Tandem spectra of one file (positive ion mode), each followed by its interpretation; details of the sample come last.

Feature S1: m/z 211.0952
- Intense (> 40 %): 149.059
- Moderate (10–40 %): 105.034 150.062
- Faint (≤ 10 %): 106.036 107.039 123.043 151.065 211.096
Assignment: Likely 2-(2-Hydroxyethoxy)ethyl benzoate, O=C(OCCOCCO)c1ccccc1 (C11H14O4, [M+H]+). Class: Benzene and substituted derivatives. Observed at 3.3 min.
Assigned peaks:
105.034: C7H5O+ benzoyl
149.059: C9H9O2+ (*CCOC(=O)c1ccccc1)
211.096: C11H15O4+ (precursor)
Candidates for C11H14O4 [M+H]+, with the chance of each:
2-(2-Hydroxyethoxy)ethyl benzoate, O=C(OCCOCCO)c1ccccc1 0.76
other 0.24

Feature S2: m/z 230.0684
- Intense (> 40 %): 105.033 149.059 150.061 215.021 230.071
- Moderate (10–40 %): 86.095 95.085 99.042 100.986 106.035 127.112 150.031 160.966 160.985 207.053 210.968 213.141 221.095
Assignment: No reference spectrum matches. Formula: undetermined. Small ions: 86.095 C5H12N+. Observed at 3.3 min.

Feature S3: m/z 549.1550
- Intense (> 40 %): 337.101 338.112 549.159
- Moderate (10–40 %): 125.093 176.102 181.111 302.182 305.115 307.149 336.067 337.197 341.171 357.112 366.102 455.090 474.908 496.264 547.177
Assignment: C24H30NaO13+; most likely C24H30O13 as [M+Na]+. No structure assigned. Another ion of the same compound would help confirm this. Observed at 3.3 min.
Assigned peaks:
125.093: C6H14NaO+
305.115: C18H18NaO3+
337.101: C9H21O13+
549.159: C24H30NaO13+ (precursor)

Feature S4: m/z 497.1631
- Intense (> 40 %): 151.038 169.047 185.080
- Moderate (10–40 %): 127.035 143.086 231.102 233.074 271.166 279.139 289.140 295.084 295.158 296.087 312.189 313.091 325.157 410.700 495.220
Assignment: Ion formula probably C23H29O12+. Observed at 3.3 min.
Assigned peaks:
143.086: C11H11+
151.038: C8H7O3+
185.080: C9H13O4+
231.102: C14H15O3+
271.166: C18H23O2+
279.139: C19H19O2+
295.084: C14H15O7+
313.091: C14H17O8+ (loss of C9H12O4)

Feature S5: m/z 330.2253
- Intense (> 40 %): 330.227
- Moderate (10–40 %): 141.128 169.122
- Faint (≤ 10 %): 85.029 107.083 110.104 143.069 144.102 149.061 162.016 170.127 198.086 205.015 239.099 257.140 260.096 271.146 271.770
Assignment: Ion formula probably C17H32NO5+. A better scan would help confirm this. Observed at 3.3 min.
Assigned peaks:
85.029: C4H5O2+
141.128: C9H17O+ (loss of C8H15NO4)
143.069: C7H11O3+ (loss of C10H21NO2)
144.102: C7H14NO2+ (loss of C10H18O3)
149.061: C9H9O2+ (loss of C8H23NO3)
169.122: C10H17O2+ (loss of C7H15NO3)
257.140: C13H21O5+ (loss of C4H11N)
330.227: C17H32NO5+ (precursor)

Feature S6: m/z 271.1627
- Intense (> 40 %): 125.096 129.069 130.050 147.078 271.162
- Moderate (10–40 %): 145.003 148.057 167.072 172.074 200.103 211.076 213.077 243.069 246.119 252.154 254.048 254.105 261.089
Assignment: Composition C13H23N2O4+; not identified further. A better scan would help confirm this. Observed at 3.3 min.

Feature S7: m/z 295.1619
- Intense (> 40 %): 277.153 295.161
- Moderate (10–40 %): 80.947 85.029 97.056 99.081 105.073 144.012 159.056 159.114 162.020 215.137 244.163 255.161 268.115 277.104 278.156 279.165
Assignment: Ion formula probably C13H24N2NaO4+. Another ion of the same compound would help confirm this. Observed at 3.4 min.

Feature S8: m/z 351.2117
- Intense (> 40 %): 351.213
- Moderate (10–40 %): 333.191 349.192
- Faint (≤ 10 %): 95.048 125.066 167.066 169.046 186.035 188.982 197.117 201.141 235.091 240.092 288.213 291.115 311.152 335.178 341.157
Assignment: Ion formula probably C20H31O5+. A better scan would help confirm this. Observed at 3.4 min.

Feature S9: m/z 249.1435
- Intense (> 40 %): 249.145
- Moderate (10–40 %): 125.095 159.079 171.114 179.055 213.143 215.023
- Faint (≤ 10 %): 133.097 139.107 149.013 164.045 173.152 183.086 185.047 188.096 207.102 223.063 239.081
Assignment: Ion formula probably C13H22NaO3+. Another ion of the same compound would help confirm this. Observed at 3.4 min.

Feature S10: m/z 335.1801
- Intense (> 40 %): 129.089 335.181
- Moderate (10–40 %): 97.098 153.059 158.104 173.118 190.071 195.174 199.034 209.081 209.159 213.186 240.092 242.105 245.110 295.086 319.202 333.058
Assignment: Ion formula probably C17H28NaO5+. Another ion of the same compound would help confirm this. Some main peaks are unassigned, so the spectrum may be mixed. Observed at 3.4 min.

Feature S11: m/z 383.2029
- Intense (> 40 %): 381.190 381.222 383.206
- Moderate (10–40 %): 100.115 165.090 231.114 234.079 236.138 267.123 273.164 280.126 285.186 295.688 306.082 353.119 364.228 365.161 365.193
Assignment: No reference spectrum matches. Formula: undetermined. Precursor loses H2O to 365.193. Observed at 3.4 min.

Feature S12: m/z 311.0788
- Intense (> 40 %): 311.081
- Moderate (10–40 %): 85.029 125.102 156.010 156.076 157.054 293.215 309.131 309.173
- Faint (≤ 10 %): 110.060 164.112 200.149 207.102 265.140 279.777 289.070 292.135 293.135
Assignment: Composition C12H15N4O4S+; not identified further. A better scan would help confirm this. Observed at 3.5 min.

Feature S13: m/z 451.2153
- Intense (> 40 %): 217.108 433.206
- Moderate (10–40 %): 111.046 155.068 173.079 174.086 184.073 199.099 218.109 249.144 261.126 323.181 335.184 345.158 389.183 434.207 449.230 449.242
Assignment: C20H35O11+; most likely C20H34O11 as [M+H]+. No structure assigned. Class: Carboxylic acids and derivatives. A better scan would help confirm this. Observed at 3.5 min.
Assigned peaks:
111.046: C6H7O2+
173.079: C8H13O4+
217.108: C10H17O5+
335.184: C19H27O5+ (loss of CH8O6)
345.158: C16H25O8+ (loss of C4H10O3)
389.183: C18H29O9+ (loss of C2H6O2)
433.206: C20H33O10+ (loss of H2O)
Candidates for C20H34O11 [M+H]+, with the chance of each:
O=C(O)CCCCC(=O)OCCOCCOC(=O)CCCCC(=O)OCCOCCO (in silico) 0.06
O=C(CCCCC(=O)OCCOCCOC(=O)CCCCC(=O)OCCO)OCCO (in silico) 0.05
other 0.89

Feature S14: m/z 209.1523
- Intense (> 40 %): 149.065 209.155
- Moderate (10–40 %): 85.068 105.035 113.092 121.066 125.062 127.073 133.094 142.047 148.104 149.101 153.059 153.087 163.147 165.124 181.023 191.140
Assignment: Composition C13H21O2+; not identified further. A better scan would help confirm this. Some main peaks are unassigned, so the spectrum may be mixed. Observed at 3.5 min.

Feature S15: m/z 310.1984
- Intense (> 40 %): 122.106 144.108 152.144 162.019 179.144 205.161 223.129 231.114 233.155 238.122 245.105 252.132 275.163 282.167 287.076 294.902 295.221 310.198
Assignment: Ion formula probably C17H28NO4+. A better scan would help confirm this. Observed at 3.5 min.

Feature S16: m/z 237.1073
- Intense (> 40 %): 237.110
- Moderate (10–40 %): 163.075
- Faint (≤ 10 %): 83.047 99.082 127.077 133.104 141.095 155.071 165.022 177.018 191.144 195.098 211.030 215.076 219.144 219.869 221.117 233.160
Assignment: Ion formula probably C11H18NaO4+. Another ion of the same compound would help confirm this. Observed at 3.5 min.

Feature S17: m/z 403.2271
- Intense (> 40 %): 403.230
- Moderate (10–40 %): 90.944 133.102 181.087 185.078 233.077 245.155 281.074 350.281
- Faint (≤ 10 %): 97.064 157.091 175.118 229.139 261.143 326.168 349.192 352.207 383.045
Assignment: Ion formula probably C18H36NaO8+. Another ion of the same compound would help confirm this. Observed at 3.5 min.

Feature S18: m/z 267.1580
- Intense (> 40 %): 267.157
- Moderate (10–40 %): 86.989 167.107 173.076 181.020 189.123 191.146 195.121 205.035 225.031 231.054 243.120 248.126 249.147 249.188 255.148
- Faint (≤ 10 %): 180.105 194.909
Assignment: Ion formula probably C15H23O4+. A better scan would help confirm this. Observed at 3.5 min.

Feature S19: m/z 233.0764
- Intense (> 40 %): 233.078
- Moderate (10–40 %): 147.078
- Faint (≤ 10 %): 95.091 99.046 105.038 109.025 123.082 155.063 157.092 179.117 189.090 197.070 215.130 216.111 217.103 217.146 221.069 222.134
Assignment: Ion formula probably C11H14NaO4+. Another ion of the same compound would help confirm this. Observed at 3.5 min.

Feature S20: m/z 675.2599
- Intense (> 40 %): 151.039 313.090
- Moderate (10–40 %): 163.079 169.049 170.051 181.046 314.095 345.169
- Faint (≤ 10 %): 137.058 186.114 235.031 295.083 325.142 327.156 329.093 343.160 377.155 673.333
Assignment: [M+H]+ of C34H42O14; a weak lead is COc1cc(CC(CO)C(CO)Cc2ccc(OC3OC(COC(=O)c4ccc(O)c(OC)c4)C(O)C(O)C3O)c(OC)c2)ccc1O or something close to it. Class: Lignan glycosides. Observed at 3.5 min.
Assigned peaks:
137.058: C8H9O2+
151.039: C8H7O3+
169.049: C8H9O4+
235.031: C4H11O11+
295.083: C14H15O7+
313.090: C14H17O8+
325.142: C20H21O4+
327.156: C20H23O4+
329.093: C25H13O+
343.160: C13H27O10+
345.169: C20H25O5+
Candidates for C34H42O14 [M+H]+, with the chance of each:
COc1cc(CC(CO)C(CO)Cc2ccc(OC3OC(COC(=O)c4ccc(O)c(OC)c4)C(O)C(O)C3O)c(OC)c2)ccc1O 0.44
other 0.56

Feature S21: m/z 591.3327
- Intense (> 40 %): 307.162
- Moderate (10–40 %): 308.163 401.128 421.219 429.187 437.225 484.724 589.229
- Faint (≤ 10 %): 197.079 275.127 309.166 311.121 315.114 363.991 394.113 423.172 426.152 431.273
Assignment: C28H48N4NaO8+; most likely C14H24N2O4 as [2M+Na]+. No structure assigned. Another ion of the same compound would help confirm this. Observed at 3.6 min.
Assigned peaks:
429.187: C22H30NaO7+ (loss of C6H18N4O)

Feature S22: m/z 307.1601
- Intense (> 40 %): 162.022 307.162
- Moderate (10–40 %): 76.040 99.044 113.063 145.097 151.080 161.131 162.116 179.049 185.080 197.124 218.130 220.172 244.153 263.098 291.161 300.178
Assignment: Ion formula probably C14H24N2NaO4+. Another ion of the same compound would help confirm this. Observed at 3.6 min.
Assigned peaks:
76.040: C2H6NO2+
99.044: C5H7O2+
145.097: C6H13N2O2+ (loss of C8H11NaO2)
197.124: C8H18N2NaO2+ (loss of C6H6O2)
220.172: C14H22NO+ (loss of H2NNaO3)
263.098: C11H16N2NaO4+ (loss of C3H8)
307.162: C14H24N2NaO4+ (precursor)

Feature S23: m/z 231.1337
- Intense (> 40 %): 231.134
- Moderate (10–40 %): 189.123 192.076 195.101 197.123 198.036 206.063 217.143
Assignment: Composition C13H20NaO2+; not identified further. Another ion of the same compound would help confirm this. Observed at 3.6 min.

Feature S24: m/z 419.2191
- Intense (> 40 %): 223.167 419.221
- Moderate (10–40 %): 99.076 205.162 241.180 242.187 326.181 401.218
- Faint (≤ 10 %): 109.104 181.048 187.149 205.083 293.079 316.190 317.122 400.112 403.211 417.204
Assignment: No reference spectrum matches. Formula candidates: C19H35N2O6S+ (73% of fragment height). Observed at 3.6 min.

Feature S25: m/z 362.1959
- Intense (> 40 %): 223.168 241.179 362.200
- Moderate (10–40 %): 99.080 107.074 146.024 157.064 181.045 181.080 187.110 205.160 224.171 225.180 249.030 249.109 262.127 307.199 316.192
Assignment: Ion formula probably C20H28NO5+. Observed at 3.6 min.
Assigned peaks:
99.080: C6H11O+
157.064: C11H9O+
205.160: C14H21O+ (loss of C6H7NO4)
223.168: C14H23O2+ (loss of C6H5NO3)
241.179: C14H25O3+ (loss of C6H3NO2)
316.192: C19H26NO3+ (loss of CH2O2)
362.200: C20H28NO5+ (precursor)

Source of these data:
Source: Homo sapiens
MS platform: maXis
Time: Week 4
Material: skin swab, armpit
Clinical group: healthy
Method: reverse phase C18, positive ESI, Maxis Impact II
Data set: Lululemon clothes study
Keywords: clothes, beauty
